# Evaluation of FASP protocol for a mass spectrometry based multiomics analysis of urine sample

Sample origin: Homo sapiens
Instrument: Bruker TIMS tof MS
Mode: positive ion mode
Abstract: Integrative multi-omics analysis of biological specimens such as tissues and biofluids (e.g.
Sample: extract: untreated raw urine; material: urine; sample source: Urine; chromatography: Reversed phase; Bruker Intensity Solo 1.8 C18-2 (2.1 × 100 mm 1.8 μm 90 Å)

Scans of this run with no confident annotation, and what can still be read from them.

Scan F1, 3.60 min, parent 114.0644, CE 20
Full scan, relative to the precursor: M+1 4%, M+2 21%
41.0378;100 (C3H5+ (loss of CH3N3O)) | 41.9990;16 (CNO+ (loss of C3H8N2)) | 44.0491;100 (C2H6N+ (loss of C2H2N2O)) | 60.9278;16
-> Best ion formula, uncertain: C4H8N3O+. Confidence 0.62.
Structure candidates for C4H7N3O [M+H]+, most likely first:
  Creatinine, CN1CC(=O)NC1=N, p=28%
  other, p=72%

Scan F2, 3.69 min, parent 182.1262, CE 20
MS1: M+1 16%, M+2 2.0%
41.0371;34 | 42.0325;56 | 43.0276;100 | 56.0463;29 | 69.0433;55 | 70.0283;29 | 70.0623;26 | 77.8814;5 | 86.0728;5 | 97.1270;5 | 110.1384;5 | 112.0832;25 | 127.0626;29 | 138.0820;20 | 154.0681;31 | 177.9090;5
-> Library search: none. Formula: undetermined. Fragments with one fitting formula: 69.0433 C3H5N2+, 42.0325 C2H4N+, 41.0371 C3H5+.

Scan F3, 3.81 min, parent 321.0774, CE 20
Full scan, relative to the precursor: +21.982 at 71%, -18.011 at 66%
41.0384;37 (C3H5+) | 43.0174;100 (C2H3O+) | 43.0542;13 (C3H7+) | 45.0331;20 (C2H5O+) | 53.0387;6 (C4H5+) | 54.0337;7 | 55.0182;11 (C3H3O+) | 56.0511;24 | 57.0325;16 (C3H5O+) | 68.9958;7 (C3HO2+) | 71.0278;5 | 73.0268;9 (C3H5O2+) | 81.0322;6 (C5H5O+) | 84.0431;26 | 86.0962;9 | 99.0414;6 | 112.0086;7 | 113.0204;5 | 127.0373;30 (C6H7O3+ (loss of C6H10O7)) | 141.0171;10 (C6H5O4+ (loss of C6H12O6)) | 145.0479;71 (C6H9O4+ (loss of C6H8O6)) | 146.0503;13 | 156.0247;7 | 158.0244;6 | 159.0280;5 (C6H7O5+ (loss of C6H10O5)) | 174.0378;6 | 180.0284;13 | 184.0558;6 | 194.0405;33 | 212.0524;49 | 222.0375;5 | 226.0300;6 | 240.0473;13 | 241.0567;6 (C7H13O9+ (loss of C5H4O)) | 242.9914;5 | 276.0684;8
-> Composition C12H17O10+; not identified further. A better scan would help confirm this. Confidence 0.90.
